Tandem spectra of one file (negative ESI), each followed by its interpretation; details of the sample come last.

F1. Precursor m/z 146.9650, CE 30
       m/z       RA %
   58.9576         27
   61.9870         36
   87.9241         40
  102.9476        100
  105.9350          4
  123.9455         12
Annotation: Likely inorganic or metal-containing ion. Estimated probability 0.80. The spectrum may be mixed. Elutes at 0.1 min.

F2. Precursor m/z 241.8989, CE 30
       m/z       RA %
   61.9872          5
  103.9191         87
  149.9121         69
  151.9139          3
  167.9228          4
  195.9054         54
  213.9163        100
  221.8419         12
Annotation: Likely inorganic or metal-containing ion. Estimated probability 0.80. Elutes at 0.1 min.

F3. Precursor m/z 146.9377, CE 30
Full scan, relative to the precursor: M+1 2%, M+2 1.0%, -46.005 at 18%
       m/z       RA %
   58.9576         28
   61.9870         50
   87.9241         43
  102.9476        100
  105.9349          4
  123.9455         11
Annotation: Likely inorganic or metal-containing ion. Estimated probability 0.80. Elutes at 0.1 min.

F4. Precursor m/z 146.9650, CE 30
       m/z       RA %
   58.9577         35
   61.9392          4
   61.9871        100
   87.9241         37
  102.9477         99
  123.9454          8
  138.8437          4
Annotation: Likely inorganic or metal-containing ion. Estimated probability 0.80. The spectrum may be mixed. Elutes at 0.1 min.

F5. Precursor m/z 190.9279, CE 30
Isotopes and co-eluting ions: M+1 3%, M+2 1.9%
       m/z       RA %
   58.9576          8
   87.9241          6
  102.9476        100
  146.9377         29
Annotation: Likely inorganic or metal-containing ion. Estimated probability 0.80. Elutes at 0.1 min.

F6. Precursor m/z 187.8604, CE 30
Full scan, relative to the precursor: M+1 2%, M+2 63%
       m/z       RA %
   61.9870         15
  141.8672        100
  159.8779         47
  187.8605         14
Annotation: Likely inorganic or metal-containing ion. Estimated probability 0.80. Elutes at 0.1 min.

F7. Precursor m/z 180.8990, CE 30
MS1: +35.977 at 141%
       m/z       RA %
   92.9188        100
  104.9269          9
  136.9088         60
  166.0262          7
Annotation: Likely inorganic or metal-containing ion. Estimated probability 0.80. Elutes at 0.1 min.

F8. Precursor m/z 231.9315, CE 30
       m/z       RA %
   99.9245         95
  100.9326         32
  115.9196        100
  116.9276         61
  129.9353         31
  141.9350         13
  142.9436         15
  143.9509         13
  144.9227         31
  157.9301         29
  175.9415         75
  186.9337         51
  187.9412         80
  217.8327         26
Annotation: Likely inorganic or metal-containing ion. Estimated probability 0.80. Elutes at 0.1 min.

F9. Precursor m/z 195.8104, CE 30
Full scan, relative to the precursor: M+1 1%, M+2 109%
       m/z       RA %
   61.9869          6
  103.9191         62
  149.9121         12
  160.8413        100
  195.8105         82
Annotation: Likely inorganic or metal-containing ion. A better scan would help confirm this. Estimated probability 0.78. Elutes at 0.1 min.

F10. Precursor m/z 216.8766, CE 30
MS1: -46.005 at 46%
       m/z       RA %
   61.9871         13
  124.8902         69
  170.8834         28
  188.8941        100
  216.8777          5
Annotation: Likely inorganic or metal-containing ion. Estimated probability 0.80. Elutes at 0.1 min.

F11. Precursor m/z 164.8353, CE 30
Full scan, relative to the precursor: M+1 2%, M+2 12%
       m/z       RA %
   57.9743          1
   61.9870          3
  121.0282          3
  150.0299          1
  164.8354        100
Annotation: Likely inorganic or metal-containing ion. A better scan would help confirm this. Estimated probability 0.78. Elutes at 0.1 min.

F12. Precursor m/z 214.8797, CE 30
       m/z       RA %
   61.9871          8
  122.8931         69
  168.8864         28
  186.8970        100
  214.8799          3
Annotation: Likely inorganic or metal-containing ion. Estimated probability 0.80. Elutes at 0.1 min.

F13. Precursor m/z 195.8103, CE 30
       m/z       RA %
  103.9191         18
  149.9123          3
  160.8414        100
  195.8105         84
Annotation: Likely inorganic or metal-containing ion. A better scan would help confirm this. Estimated probability 0.78. Elutes at 0.1 min.

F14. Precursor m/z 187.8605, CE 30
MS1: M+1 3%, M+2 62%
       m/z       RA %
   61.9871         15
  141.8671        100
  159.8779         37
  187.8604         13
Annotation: Likely inorganic or metal-containing ion. Estimated probability 0.80. Elutes at 0.1 min.

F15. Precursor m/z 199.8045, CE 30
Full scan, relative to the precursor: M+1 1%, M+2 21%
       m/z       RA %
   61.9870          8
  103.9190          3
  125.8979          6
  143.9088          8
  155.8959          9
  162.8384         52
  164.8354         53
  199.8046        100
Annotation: Likely inorganic or metal-containing ion. A better scan would help confirm this. Estimated probability 0.78. Elutes at 0.1 min.

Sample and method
Sample origin: Arabidopsis thaliana
Acquired on: Thermo Q Exactive HF hybrid Orbitrap
Preparation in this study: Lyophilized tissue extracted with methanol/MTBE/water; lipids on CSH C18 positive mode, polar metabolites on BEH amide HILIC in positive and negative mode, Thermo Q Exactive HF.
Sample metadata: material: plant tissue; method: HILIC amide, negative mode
Dataset: Arabidopsis Nit1 knockout metabolomics
